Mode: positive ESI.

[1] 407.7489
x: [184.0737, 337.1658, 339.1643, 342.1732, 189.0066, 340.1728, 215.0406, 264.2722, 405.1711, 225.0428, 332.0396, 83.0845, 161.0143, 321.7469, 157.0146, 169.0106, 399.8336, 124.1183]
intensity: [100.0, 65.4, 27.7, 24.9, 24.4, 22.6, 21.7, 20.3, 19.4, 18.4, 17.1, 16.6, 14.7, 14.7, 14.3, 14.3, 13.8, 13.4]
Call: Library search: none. No confident formula. Mass differences fit C3H2O3 to 321.7469. Retention time: 738 s.

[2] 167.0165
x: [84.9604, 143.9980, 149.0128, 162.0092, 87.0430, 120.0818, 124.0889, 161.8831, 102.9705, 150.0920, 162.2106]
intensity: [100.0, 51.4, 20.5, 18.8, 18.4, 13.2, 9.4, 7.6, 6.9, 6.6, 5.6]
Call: Reads as inorganic or metal-containing ion. Estimated probability 0.80. Retention time: 181 s.

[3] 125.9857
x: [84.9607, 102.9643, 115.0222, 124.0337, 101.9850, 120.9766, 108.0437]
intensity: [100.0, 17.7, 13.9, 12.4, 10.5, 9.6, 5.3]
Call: Reads as calcium adduct ion (CaC3H4NO2+). Estimated probability 0.89. Retention time: 277 s.

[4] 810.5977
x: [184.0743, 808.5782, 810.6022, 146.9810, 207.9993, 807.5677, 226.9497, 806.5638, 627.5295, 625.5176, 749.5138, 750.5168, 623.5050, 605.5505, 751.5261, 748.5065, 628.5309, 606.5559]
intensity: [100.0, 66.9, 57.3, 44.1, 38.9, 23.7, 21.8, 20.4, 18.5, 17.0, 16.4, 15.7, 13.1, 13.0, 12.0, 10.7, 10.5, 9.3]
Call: The ion is C44H86NNaO8P+. A better scan would help confirm this. Estimated probability 0.93. Retention time: 879 s.
Peak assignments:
- 146.9810 C2H5NaO4P+
- 628.5309 C38H71NNaO4+
- 751.5261 C41H77NaO8P+
- 810.6022 precursor

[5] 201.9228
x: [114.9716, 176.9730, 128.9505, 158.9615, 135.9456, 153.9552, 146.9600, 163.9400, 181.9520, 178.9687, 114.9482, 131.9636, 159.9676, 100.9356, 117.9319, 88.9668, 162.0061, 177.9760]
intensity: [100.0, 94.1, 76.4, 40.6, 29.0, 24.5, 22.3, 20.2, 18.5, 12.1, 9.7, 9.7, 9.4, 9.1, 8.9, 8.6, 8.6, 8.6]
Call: Reads as inorganic or metal-containing ion. Estimated probability 0.80. Retention time: 898 s.

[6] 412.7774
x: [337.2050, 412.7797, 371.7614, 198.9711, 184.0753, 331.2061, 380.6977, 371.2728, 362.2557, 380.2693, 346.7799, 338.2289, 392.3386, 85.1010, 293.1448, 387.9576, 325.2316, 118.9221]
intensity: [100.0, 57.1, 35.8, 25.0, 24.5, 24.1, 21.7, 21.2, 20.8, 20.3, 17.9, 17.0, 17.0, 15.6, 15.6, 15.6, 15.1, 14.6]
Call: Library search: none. No confident formula. Retention time: 584 s.

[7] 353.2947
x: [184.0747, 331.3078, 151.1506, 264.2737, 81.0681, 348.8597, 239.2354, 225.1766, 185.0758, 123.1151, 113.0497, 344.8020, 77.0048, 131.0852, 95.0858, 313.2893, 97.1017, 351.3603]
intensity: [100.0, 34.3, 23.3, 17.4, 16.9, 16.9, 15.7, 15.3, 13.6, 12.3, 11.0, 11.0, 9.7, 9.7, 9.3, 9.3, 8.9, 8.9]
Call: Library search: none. No confident formula. Retention time: 643 s.

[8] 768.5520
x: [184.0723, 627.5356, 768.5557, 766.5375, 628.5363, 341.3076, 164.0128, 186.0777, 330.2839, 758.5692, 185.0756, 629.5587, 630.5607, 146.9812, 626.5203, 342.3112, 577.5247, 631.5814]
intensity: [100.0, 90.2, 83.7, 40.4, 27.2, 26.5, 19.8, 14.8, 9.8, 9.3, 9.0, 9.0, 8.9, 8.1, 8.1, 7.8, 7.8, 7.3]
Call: Ion formula probably C43H79NO8P+. Estimated probability 0.89. Retention time: 746 s.
Peak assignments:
- 184.0723 C5H15NO4P+
- 341.3076 C21H41O3+
- 627.5356 C41H71O4+
- 768.5557 precursor

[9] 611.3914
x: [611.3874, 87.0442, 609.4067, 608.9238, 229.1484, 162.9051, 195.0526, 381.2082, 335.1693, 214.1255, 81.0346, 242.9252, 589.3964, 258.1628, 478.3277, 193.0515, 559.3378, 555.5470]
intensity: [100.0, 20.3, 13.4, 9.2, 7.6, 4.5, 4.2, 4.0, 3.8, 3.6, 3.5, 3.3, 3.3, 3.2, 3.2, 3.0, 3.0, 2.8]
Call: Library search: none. No confident formula. Retention time: 652 s.

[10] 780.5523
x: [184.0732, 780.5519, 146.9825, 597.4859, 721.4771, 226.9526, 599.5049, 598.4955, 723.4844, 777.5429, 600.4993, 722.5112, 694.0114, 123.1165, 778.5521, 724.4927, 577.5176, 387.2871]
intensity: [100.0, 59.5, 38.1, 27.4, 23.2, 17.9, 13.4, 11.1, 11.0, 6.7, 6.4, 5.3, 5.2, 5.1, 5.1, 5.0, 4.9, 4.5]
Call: Ion formula probably C42H80NNaO8P+. Class: Glycerophospholipids. Estimated probability 0.62. Retention time: 879 s.
Peak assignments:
- 123.1165 C9H15+
- 146.9825 C2H5NaO4P+
- 721.4771 C39H71NaO8P+
- 723.4844 C38H71NNaO8P+•
- 724.4927 C38H72NNaO8P+
- 780.5519 precursor

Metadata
Acquired on: maXis
Run type: blank
Project: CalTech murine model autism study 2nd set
